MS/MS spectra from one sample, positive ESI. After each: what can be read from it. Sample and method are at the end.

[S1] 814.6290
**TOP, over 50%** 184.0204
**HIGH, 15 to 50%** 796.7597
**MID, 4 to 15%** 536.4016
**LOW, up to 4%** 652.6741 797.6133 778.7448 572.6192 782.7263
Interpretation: Tentative composition C46H89NO8P+. A better scan would help confirm this. RT = 23.2 min

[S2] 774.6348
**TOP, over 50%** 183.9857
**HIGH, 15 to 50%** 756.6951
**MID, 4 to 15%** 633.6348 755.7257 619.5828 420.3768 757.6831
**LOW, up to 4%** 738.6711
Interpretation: Tentative composition C44H89NO7P+. A better scan would help confirm this. Much of the strong signal is not assigned to this ion. RT = 23.3 min

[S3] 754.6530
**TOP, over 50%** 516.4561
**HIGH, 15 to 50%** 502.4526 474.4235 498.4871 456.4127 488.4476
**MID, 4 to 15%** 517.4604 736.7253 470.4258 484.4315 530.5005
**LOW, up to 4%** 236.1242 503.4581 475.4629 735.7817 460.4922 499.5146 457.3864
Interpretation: Composition C45H88NO7+; not identified further. A better scan would help confirm this. RT = 23.3 min

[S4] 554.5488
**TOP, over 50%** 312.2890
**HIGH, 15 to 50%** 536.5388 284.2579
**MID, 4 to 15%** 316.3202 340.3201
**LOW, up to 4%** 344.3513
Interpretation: Tentatively the lipid Cer 35:0;O2 (C35H71NO3, [M+H]+). RT = 23.3 min.
Peaks:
- 284.2579 C17H34NO2+
- 312.2890 C19H38NO2+
- 316.3202 C19H42NO2+
- 340.3201 C21H42NO2+
- 536.5388 C35H70NO2+ (loss of H2O)

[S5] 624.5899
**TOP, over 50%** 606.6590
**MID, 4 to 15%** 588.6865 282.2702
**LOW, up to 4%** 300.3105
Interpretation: Tentative composition C39H78NO4+. Much of the strong signal is not assigned to this ion. RT = 23.3 min

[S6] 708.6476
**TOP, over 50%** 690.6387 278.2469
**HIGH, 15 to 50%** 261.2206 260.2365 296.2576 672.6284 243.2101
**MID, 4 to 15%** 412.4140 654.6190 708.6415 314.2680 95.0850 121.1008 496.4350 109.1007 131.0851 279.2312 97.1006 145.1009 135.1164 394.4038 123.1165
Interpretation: Probably Cer 44:2;O4, C44H85NO5, as [M+H]+. RT = 23.4 min.
Peaks:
- 95.0850 C7H11+
- 97.1006 C7H13+
- 109.1007 C8H13+
- 121.1008 C9H13+
- 123.1165 C9H15+
- 131.0851 C10H11+
- 135.1164 C10H15+
- 145.1009 C11H13+
- 243.2101 C18H27+
- 260.2365 C18H30N+
- 261.2206 C18H29O+
- 278.2469 C18H32NO+
- 279.2312 C18H31O2+
- 296.2576 C18H34NO2+
- 314.2680 C18H36NO3+
- 394.4038 C26H52NO+
- 412.4140 C26H54NO2+
- 496.4350 C30H58NO4+
- 654.6190 C44H80NO2+ (loss of 3 H2O)
- 672.6284 C44H82NO3+ (loss of 2 H2O)
- 690.6387 C44H84NO4+ (loss of H2O)
- 708.6415 C44H86NO5+ precursor

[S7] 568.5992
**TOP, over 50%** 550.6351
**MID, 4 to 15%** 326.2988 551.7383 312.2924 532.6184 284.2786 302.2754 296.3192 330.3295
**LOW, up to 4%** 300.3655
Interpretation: Likely inorganic or metal-containing ion. A better scan would help confirm this. RT = 23.5 min

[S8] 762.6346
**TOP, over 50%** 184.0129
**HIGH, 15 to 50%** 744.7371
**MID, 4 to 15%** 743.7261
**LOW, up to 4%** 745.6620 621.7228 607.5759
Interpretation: Tentative composition C43H89NO7P+. A better scan would help confirm this. RT = 23.5 min

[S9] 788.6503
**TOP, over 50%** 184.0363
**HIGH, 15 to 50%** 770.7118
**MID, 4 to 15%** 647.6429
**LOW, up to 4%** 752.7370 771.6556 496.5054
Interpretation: Tentatively the lipid PE O-40:1 (C45H90NO7P, [M+H]+). A better scan would help confirm this. RT = 23.5 min.
Peaks:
- 184.0363 C4H11NO5P+

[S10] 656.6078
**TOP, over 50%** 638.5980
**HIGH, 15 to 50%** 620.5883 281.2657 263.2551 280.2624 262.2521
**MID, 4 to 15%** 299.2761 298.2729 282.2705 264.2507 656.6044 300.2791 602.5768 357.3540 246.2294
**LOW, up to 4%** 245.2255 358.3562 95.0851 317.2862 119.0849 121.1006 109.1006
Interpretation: Tentative composition C40H80NO5+. The selected precursor is its M+2 isotope peak. RT = 23.5 min

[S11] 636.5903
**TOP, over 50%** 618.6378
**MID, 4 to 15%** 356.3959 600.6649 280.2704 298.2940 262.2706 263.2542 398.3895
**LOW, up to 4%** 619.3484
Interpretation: Composition C40H78NO4+; not identified further. A better scan would help confirm this. Much of the strong signal is not assigned to this ion. RT = 23.5 min

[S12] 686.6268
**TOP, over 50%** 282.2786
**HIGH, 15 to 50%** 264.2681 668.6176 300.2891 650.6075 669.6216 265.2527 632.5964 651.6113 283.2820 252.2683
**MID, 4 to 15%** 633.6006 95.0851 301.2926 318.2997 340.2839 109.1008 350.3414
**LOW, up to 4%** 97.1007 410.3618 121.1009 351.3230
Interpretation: Tentatively the lipid Cer 41:0;O5 (C41H83NO6, [M+H]+). RT = 23.5 min.
Peaks:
- 95.0851 C7H11+
- 109.1008 C8H13+
- 252.2683 C17H34N+
- 264.2681 C18H34N+
- 265.2527 C18H33O+
- 282.2786 C18H36NO+
- 300.2891 C18H38NO2+
- 318.2997 C18H40NO3+
- 340.2839 C20H38NO3+
- 350.3414 C23H44NO+
- 632.5964 C41H78NO3+ (loss of 3 H2O)
- 650.6075 C41H80NO4+ (loss of 2 H2O)
- 668.6176 C41H82NO5+ (loss of H2O)

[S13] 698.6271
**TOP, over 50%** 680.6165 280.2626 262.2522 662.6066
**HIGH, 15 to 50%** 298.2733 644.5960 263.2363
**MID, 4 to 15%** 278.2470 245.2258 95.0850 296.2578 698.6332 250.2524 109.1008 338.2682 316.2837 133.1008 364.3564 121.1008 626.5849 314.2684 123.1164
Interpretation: Likely formula C42H83NO6 ([M+H]+, ion C42H84NO6+). Class: Sphingolipids. RT = 23.5 min.
Peaks:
- 95.0850 C7H11+
- 109.1008 C8H13+
- 121.1008 C9H13+
- 123.1164 C9H15+
- 133.1008 C10H13+
- 245.2258 C18H29+
- 250.2524 C17H32N+
- 262.2522 C18H32N+
- 263.2363 C18H31O+
- 278.2470 C18H32NO+
- 280.2626 C18H34NO+
- 296.2578 C18H34NO2+
- 298.2733 C18H36NO2+
- 314.2684 C18H36NO3+
- 316.2837 C18H38NO3+
- 338.2682 C20H36NO3+
- 364.3564 C24H46NO+
- 626.5849 C42H76NO2+ (loss of H8O4)
- 644.5960 C42H78NO3+ (loss of 3 H2O)
- 662.6066 C42H80NO4+ (loss of 2 H2O)
- 680.6165 C42H82NO5+ (loss of H2O)
- 698.6332 C42H84NO6+ precursor

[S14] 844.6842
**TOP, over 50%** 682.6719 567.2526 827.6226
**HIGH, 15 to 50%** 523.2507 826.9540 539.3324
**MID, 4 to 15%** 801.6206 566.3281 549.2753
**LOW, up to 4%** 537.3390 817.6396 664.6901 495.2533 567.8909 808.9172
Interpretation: Tentative composition C48H94NO10+. Much of the strong signal is not assigned to this ion. RT = 23.5 min

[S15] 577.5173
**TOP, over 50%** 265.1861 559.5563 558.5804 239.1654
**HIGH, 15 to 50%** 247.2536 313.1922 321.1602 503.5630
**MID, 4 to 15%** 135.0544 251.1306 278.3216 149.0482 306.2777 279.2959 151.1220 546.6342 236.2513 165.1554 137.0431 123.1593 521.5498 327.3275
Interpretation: Composition C37H69O4+; not identified further. A better scan would help confirm this. RT = 23.6 min

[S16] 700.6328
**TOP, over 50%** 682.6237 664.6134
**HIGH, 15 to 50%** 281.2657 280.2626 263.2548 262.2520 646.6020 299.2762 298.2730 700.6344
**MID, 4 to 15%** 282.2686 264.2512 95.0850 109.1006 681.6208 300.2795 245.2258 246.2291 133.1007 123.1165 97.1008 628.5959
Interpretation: Tentative composition C42H84NO6+. The selected precursor is its M+2 isotope peak. RT = 23.6 min

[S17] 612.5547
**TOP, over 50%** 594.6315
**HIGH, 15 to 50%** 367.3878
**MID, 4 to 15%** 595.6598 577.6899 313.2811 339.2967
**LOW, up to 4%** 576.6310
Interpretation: Tentative composition C37H74NO5+. Much of the strong signal is not assigned to this ion. RT = 23.6 min

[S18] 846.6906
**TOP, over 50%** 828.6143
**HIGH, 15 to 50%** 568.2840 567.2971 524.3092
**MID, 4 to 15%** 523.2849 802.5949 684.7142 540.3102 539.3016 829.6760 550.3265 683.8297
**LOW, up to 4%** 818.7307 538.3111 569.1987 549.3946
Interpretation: Tentative composition C48H97NO8P+. A better scan would help confirm this. Much of the strong signal is not assigned to this ion. RT = 23.6 min

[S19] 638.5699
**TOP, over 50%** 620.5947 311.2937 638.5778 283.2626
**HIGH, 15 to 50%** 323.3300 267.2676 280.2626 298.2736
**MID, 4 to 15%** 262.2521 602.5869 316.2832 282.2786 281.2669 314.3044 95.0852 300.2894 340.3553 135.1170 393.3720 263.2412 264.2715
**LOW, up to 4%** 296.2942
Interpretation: Tentative composition C39H76NO5+. RT = 23.6 min.
Peaks:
- 95.0852 C7H11+
- 135.1170 C10H15+
- 262.2521 C18H32N+
- 267.2676 C18H35O+
- 280.2626 C18H34NO+
- 282.2786 C18H36NO+
- 283.2626 C18H35O2+
- 298.2736 C18H36NO2+
- 300.2894 C18H38NO2+
- 311.2937 C20H39O2+
- 314.3044 C19H40NO2+
- 316.2832 C18H38NO3+
- 323.3300 C22H43O+
- 340.3553 C22H46NO+
- 393.3720 C26H49O2+

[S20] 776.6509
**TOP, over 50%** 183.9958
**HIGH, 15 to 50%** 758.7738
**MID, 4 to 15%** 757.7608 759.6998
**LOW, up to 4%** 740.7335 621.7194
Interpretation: Tentative composition C44H91NO7P+. A better scan would help confirm this. RT = 23.6 min

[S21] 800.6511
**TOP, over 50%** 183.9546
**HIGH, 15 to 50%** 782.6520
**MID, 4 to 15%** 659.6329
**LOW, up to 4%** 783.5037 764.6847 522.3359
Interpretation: Tentative composition C46H91NO7P+. A better scan would help confirm this. RT = 23.6 min

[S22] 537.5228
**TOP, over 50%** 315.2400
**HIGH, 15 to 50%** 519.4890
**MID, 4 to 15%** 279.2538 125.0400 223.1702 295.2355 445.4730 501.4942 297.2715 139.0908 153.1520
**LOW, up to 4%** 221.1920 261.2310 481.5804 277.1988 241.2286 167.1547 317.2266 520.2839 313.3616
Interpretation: Tentative composition C35H69O3+. A better scan would help confirm this. Much of the strong signal is not assigned to this ion. RT = 23.7 min

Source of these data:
Source given for the study: soil microbial community
Mass spectrometer: LTQ Orbitrap Velos Pro
Preparation in this study: Soil extracted with MPLEx (chloroform/methanol/water); lipid layer analysed by reversed-phase LC-MS/MS (CSH C18, 34 min gradient) on an LTQ Orbitrap Velos Pro, positive mode, HCD and CID.
Study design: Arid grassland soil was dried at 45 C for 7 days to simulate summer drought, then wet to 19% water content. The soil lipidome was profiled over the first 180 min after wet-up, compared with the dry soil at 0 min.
Run details: method: LC-MS/MS positive mode, reversed-phase lipidomics; material: arid grassland soil; treatment: rewetting with water to 19% gravimetric water; time: 20 min after wet-up
Project: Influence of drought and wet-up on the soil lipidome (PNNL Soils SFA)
Tags: soil lipidomics, drought, wet-up
